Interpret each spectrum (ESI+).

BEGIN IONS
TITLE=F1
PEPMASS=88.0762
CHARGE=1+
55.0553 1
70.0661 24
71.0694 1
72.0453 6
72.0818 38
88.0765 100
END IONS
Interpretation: Small ions: 72.0453 C3H6NO+. RT 10.1 min.

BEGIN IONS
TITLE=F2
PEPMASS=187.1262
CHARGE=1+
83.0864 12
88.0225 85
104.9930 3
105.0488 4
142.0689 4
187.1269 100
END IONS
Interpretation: Small ions: 83.0864 C6H11+. RT 10.4 min.

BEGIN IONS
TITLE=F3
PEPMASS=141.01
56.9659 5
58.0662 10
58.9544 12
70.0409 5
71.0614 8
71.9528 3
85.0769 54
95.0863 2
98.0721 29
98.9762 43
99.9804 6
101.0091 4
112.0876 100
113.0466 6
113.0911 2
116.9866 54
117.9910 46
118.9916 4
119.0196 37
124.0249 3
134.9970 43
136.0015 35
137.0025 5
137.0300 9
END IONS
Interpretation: Not annotated. RT 10.4 min.

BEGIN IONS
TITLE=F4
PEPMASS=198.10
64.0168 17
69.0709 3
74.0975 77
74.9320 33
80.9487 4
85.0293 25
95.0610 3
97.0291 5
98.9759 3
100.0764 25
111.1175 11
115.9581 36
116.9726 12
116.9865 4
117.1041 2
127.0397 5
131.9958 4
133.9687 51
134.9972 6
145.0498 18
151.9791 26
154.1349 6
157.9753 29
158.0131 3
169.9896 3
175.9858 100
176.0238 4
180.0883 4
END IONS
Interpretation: Unknown. RT 10.4 min.

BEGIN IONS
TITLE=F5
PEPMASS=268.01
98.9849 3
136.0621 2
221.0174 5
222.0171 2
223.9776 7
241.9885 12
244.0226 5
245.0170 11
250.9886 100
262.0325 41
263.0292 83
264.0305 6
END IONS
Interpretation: Likely inorganic or metal-containing ion. This scan alone may not settle the call. RT 10.5 min.

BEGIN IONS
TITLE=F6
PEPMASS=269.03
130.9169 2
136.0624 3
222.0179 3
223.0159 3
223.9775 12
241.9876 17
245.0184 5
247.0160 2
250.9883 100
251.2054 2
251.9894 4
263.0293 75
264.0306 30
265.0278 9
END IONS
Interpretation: Likely inorganic or metal-containing ion. RT 10.5 min.

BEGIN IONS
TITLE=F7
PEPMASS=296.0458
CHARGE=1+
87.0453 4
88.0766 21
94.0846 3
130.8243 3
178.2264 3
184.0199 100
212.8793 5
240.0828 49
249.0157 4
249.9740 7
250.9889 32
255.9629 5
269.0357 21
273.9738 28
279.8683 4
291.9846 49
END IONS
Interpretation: Small ions: 88.0766 C4H10NO+. RT 10.7 min.

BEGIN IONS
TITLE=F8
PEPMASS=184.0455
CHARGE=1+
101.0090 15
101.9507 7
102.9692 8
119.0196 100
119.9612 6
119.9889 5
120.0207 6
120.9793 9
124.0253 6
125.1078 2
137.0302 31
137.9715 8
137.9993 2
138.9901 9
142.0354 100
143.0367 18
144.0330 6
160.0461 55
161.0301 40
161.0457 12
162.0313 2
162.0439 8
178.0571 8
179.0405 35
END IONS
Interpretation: Likely magnesium adduct ion: MgC6H10NO4+. RT 10.7 min.

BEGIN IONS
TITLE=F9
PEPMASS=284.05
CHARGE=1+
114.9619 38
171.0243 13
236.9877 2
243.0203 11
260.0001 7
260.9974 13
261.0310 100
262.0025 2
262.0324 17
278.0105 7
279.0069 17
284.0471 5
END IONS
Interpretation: Likely metal adduct ion. RT 10.7 min.

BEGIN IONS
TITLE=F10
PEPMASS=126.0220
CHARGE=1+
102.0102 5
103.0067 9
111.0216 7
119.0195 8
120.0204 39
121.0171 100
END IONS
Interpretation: Likely calcium adduct ion: CaC4H8NO+. RT 10.9 min.

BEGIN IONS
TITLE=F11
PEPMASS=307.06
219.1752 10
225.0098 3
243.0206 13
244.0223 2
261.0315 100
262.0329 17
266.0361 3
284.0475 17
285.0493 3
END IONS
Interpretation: No annotation. RT 11.0 min.

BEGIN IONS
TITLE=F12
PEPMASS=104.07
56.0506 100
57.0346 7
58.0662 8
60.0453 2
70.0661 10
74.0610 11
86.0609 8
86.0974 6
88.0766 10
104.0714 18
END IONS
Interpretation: Small ions: 88.0766 C4H10NO+, 86.0609 C4H8NO+, 74.0610 C3H8NO+, 70.0661 C4H8N+. RT 11.0 min.

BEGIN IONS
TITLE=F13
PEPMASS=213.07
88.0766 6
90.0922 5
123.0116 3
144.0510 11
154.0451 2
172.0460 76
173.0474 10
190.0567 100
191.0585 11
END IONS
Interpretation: Small ions: 88.0766 C4H10NO+. RT 11.0 min.

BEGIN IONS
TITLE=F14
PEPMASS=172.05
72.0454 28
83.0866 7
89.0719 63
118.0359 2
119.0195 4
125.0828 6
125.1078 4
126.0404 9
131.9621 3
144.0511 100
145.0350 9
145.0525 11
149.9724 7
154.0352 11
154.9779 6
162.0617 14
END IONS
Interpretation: Small ions: 125.0828 C5H9N4+, 89.0719 C3H9N2O+. RT 11.0 min.

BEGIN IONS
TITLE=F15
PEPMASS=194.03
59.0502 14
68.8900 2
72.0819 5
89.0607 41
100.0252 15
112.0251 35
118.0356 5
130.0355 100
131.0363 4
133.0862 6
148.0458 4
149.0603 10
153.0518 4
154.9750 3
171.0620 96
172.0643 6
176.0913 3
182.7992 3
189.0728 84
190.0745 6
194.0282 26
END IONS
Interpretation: No annotation. RT 11.1 min.

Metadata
Instrument: Q Exactive
Preparation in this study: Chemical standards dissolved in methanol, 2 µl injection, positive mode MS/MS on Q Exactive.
Extract: methanol
Material: chemical standards of root exudate compounds
Method: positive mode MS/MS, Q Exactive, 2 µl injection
Run type: standard
Title: Library of exudate compounds
